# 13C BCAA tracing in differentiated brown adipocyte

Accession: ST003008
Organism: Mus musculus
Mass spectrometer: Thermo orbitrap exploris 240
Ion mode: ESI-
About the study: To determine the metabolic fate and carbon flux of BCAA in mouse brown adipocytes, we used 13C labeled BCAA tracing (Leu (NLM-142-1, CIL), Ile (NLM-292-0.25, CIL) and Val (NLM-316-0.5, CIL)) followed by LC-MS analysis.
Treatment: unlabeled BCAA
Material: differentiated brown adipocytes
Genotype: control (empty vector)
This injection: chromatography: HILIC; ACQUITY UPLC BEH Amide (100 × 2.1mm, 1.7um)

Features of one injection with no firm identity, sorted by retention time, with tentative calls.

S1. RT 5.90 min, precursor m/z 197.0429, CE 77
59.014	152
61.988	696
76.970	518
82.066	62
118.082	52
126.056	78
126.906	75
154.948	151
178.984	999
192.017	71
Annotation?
By mass alone: 59.014 C2H3O2-.

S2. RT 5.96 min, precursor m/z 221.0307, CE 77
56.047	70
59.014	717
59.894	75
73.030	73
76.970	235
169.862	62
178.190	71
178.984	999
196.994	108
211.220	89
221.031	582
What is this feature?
Reads as inorganic or metal-containing ion. A better scan would help confirm this. Estimated probability 0.78.

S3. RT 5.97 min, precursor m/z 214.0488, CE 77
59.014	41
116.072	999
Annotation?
Best ion formula, uncertain: C5H13NO6P-. Estimated probability 0.81.
Peaks: m/z 116.072 C5H10NO2- loss of H3PO4; m/z 59.014 C2H3O2-

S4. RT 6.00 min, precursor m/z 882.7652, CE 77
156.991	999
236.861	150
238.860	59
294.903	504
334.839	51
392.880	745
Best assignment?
Likely salt cluster ion: C12H12O24ClNa10K2-. Estimated probability 0.63.

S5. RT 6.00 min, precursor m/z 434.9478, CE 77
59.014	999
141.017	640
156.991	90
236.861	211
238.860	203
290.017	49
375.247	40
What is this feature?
Likely salt cluster ion: C8H15O12PNaK2-. Estimated probability 0.84.

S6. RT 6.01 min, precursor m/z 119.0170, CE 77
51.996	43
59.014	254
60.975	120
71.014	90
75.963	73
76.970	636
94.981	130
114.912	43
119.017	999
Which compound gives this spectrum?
Reads as inorganic or metal-containing ion. A better scan would help confirm this. Estimated probability 0.78. The spectrum may be mixed.

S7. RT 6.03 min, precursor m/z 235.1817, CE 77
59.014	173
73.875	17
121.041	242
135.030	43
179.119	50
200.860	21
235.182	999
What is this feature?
Precursor loses C4H8 to 179.119.

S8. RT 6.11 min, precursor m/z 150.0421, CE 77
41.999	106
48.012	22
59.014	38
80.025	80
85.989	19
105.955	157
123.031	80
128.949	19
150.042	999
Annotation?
Likely formula C5H5N5O ([M-H]-, ion C5H4N5O-). Estimated probability 0.92.
Peaks: m/z 150.042 C5H4N5O- precursor; m/z 123.031 C4H3N4O- loss of HCN; m/z 80.025 C3H2N3- loss of C2H2N2O; m/z 41.999 CNO-
Chance of each structure for C5H5N5O [M-H]-: 8-Oxo-adenine, Nc1ncnc2nc(O)[nH]c12 (32%); 2,6-dihydro-1H-pyrimido[5,4-e][1,2,4]triazin-5-one, O=c1[nH]cnc2c1N=CNN2 (16%); 2-aminopurin-2-ol, NC1(O)N=CC2=NC=NC2=N1 (3%); 8-amino-3,7-dihydropurin-2-one, Nc1nc2[nH]c(=O)ncc2[nH]1 (3%); other (46%)

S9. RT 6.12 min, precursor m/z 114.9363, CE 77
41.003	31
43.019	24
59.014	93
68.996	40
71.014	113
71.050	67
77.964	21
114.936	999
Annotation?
No annotation. The spectrum may be mixed.

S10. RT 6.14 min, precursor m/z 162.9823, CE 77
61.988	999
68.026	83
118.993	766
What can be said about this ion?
Best ion formula, uncertain: C3F5O2-. Some main peaks are unassigned, so the spectrum may be mixed.

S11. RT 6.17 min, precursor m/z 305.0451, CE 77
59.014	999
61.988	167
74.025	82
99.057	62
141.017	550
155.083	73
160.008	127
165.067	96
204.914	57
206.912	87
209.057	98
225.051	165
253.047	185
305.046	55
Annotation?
By mass alone: 155.083 C7H11N2O2-, 99.057 C4H7N2O-, 74.025 C2H4NO2-, 59.014 C2H3O2-.

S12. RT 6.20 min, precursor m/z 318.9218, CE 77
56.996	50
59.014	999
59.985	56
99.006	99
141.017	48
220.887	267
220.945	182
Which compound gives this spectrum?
Precursor loses H3PO4 to 220.945. By mass alone: 59.014 C2H3O2-. Candidate ion formulas, none certain: C11H3BrF3O3-, score 0.24.

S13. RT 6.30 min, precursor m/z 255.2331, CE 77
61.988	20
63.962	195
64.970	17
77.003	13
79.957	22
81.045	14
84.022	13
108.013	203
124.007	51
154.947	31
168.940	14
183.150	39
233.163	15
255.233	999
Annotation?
Likely formula C16H32O2 ([M-H]-, ion C16H31O2-).

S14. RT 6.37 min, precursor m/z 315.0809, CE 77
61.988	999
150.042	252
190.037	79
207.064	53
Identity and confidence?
Candidate ion formulas, none certain: C16H15N2O3S-, score 0.13.

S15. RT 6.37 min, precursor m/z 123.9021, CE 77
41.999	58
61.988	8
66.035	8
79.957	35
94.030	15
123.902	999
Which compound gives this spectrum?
Reads as inorganic or metal-containing ion. A better scan would help confirm this. Estimated probability 0.78.

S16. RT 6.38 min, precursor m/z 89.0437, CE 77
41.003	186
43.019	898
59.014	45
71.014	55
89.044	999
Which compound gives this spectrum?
Likely formula C3H7NO2 ([M-H]-, ion C3H6NO2-). What was isolated is the M+1 isotope of that ion. Estimated probability 0.88. The spectrum may be mixed.

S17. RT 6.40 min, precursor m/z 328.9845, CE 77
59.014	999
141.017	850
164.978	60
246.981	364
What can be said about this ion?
By mass alone: 59.014 C2H3O2-. Candidate ion formulas, none certain: C12H4F3N2O4S-, score 0.83. Top candidate: [M-H]- of C12H5F3N2O4S.

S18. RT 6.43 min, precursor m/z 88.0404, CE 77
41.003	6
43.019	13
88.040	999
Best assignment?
[M-H]- of C3H7NO2; best candidate, uncertain: Lactamide, CC(O)C(N)=O. Estimated probability 0.66.
Peaks: m/z 88.040 C3H6NO2- precursor; m/z 43.019 C2H3O- loss of CH3NO; m/z 41.003 C2HO- loss of CH5NO
Chance of each structure for C3H7NO2 [M-H]-: Lactamide, CC(O)C(N)=O (66%); Alanine, CC(N)C(=O)O (4%); other (30%)

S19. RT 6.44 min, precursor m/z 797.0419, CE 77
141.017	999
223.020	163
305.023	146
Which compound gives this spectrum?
Likely salt cluster ion: C20H30O20Na9-. Estimated probability 0.82.

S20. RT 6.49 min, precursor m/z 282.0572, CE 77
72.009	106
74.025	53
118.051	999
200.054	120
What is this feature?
By mass alone: 74.025 C2H4NO2-, 72.009 C2H2NO2-. Candidate ion formulas, none certain: C7H12N3O9-, score 0.36.

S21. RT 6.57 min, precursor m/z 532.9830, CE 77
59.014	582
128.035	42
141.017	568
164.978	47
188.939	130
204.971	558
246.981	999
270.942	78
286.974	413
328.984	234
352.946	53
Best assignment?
Reads as inorganic or metal-containing ion. Estimated probability 0.80.

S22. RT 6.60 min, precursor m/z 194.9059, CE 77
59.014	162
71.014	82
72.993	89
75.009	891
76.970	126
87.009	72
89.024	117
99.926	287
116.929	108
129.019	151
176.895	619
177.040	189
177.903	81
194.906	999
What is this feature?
Reads as inorganic or metal-containing ion. A better scan would help confirm this. Estimated probability 0.78. The spectrum may be mixed.

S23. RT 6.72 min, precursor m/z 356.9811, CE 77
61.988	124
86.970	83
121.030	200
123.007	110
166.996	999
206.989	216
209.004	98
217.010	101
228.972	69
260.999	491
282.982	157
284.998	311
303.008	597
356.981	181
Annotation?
Precursor loses C2H2O3 to 282.982.

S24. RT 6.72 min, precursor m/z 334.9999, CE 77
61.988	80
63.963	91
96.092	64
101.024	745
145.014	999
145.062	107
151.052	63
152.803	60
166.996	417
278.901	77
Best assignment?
By mass alone: 101.024 C4H5O3-.

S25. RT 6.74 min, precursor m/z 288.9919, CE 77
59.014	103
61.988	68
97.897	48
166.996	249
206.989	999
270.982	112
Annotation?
Precursor loses H2O to 270.982. By mass alone: 59.014 C2H3O2-.

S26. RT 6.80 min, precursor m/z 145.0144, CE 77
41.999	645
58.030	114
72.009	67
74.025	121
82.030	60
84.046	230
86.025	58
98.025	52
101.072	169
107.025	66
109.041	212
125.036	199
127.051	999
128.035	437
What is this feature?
Composition C5H5O5-; not identified further. Some main peaks are unassigned, so the spectrum may be mixed. The spectrum may be mixed.

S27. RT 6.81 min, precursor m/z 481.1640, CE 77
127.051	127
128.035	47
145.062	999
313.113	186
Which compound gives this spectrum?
Likely magnesium adduct ion: MgC15H29N4O12-. Estimated probability 0.55.

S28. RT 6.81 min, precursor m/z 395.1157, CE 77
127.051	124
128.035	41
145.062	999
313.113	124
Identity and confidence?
By mass alone: 145.062 C5H9N2O3-, 127.051 C5H7N2O2-.

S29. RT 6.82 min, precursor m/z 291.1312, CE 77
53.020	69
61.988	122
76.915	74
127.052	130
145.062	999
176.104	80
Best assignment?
Best ion formula, uncertain: C10H19N4O6-. Estimated probability 0.83.
Peaks: m/z 176.104 C6H14N3O3-; m/z 145.062 C5H9N2O3-; m/z 127.052 C5H7N2O2-
